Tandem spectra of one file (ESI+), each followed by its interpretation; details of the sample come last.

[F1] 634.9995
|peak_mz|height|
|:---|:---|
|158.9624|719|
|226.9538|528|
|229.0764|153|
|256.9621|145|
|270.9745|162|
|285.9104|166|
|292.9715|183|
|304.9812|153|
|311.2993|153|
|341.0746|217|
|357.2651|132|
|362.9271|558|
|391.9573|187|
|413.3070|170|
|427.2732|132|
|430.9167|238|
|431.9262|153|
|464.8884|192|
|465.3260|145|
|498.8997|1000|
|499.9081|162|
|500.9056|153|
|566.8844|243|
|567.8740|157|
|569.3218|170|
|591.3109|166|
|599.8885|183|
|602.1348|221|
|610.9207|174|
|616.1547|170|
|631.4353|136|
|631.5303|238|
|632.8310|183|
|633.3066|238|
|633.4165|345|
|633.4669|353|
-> Likely inorganic or metal-containing ion. Retention time: 539 s.

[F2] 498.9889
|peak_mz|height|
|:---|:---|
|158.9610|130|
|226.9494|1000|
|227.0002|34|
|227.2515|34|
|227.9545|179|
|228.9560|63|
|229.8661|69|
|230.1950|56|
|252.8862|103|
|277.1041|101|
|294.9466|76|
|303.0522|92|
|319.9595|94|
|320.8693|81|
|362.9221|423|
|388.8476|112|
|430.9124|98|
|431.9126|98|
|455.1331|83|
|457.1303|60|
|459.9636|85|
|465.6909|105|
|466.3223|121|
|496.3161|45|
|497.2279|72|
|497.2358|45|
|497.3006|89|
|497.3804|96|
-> Likely inorganic or metal-containing ion. Retention time: 562 s.

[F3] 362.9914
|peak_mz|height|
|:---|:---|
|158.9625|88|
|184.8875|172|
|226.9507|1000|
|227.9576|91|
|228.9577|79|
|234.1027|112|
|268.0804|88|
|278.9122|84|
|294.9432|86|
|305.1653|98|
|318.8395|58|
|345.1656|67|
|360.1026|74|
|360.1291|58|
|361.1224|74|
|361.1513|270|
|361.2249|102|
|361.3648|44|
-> Likely inorganic or metal-containing ion. This scan alone may not settle the call. Retention time: 539 s.

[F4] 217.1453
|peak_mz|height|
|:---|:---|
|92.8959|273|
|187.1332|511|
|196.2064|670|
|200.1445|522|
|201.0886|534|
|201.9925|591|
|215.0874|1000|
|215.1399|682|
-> Best ion formula, uncertain: C11H21O4+. This scan alone may not settle the call. Retention time: 281 s.

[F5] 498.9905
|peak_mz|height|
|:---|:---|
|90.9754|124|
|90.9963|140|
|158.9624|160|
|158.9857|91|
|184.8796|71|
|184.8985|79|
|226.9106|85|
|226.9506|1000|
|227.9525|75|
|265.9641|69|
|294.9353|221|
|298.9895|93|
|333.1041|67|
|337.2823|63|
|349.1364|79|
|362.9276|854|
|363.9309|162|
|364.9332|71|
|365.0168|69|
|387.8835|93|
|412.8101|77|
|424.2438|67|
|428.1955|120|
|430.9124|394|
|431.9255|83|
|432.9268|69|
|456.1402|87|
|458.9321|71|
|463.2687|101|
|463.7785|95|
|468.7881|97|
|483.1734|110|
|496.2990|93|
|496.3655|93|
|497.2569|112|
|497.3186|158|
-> Likely inorganic or metal-containing ion. Retention time: 566 s.

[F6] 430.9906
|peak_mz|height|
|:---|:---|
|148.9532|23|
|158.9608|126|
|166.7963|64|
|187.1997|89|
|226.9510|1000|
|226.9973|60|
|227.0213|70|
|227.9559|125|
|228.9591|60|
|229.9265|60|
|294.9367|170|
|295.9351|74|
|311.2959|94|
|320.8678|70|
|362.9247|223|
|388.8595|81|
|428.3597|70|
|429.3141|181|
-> Likely inorganic or metal-containing ion. Retention time: 579 s.

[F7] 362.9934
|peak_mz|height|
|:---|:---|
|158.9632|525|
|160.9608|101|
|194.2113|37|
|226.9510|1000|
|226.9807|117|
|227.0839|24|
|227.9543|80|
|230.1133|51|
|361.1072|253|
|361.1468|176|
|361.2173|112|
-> Likely inorganic or metal-containing ion. Retention time: 571 s.

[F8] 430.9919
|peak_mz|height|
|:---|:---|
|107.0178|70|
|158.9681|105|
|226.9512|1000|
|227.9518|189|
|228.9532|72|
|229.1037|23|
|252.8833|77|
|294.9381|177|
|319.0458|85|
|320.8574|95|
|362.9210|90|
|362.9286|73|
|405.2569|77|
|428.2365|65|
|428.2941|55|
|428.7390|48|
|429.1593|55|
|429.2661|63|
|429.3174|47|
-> Likely inorganic or metal-containing ion. Retention time: 560 s.

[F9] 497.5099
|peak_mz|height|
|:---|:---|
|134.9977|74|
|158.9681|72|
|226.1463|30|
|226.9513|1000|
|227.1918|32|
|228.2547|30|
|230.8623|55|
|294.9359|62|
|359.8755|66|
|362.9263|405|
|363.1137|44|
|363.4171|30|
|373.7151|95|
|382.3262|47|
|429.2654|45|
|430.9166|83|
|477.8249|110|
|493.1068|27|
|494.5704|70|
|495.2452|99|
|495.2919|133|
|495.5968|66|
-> Likely inorganic or metal-containing ion. Retention time: 574 s.

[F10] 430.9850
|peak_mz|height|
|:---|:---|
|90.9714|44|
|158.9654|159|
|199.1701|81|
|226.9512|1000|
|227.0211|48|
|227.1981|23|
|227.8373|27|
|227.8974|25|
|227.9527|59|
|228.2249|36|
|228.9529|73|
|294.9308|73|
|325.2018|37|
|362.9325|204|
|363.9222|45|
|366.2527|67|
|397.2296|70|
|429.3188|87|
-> Likely inorganic or metal-containing ion. Retention time: 580 s.

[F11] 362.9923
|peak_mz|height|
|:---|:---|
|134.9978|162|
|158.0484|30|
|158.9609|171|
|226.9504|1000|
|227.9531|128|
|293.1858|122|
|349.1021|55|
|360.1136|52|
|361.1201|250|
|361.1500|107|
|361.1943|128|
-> Likely inorganic or metal-containing ion. Retention time: 544 s.

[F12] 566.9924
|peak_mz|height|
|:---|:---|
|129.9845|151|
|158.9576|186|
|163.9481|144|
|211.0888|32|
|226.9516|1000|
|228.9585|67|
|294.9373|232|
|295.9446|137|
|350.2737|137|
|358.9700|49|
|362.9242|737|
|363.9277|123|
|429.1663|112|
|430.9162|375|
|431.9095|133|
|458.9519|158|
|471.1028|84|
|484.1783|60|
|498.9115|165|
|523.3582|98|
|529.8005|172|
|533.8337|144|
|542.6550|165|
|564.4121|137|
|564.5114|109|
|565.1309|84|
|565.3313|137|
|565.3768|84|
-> Likely inorganic or metal-containing ion. Retention time: 542 s.

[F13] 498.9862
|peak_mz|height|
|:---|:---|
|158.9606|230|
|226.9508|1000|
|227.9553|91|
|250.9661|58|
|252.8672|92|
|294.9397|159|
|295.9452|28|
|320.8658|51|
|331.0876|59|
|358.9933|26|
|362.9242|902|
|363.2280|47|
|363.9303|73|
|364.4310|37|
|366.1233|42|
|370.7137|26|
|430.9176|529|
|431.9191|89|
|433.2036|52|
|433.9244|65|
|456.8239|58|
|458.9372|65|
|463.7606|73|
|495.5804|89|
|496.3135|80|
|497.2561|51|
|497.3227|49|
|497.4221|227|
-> Likely inorganic or metal-containing ion. Retention time: 580 s.

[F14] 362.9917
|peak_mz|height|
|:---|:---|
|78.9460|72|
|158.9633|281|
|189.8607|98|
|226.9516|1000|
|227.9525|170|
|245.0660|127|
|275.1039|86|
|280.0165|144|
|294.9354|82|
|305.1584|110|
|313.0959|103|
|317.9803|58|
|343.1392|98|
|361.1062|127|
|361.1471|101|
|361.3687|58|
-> Likely inorganic or metal-containing ion. This scan alone may not settle the call. Retention time: 567 s.

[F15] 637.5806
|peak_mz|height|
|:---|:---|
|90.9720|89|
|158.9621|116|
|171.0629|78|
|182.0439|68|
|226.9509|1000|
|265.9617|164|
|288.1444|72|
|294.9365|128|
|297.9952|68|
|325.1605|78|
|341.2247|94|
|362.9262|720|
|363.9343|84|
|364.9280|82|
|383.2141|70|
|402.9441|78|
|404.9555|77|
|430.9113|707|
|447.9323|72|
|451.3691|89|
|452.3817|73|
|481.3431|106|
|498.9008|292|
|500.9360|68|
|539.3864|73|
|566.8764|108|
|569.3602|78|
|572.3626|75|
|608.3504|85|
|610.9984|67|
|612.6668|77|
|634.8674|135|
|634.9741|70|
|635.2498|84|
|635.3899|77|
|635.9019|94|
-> Likely inorganic or metal-containing ion. Retention time: 591 s.

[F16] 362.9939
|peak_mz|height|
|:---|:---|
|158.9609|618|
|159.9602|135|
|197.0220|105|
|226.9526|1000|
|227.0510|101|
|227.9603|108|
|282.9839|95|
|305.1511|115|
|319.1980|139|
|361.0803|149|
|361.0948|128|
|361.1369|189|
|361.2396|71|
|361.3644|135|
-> Likely inorganic or metal-containing ion. This scan alone may not settle the call. Retention time: 550 s.

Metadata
Study organism: Homo sapiens
Acquired on: maXis
Study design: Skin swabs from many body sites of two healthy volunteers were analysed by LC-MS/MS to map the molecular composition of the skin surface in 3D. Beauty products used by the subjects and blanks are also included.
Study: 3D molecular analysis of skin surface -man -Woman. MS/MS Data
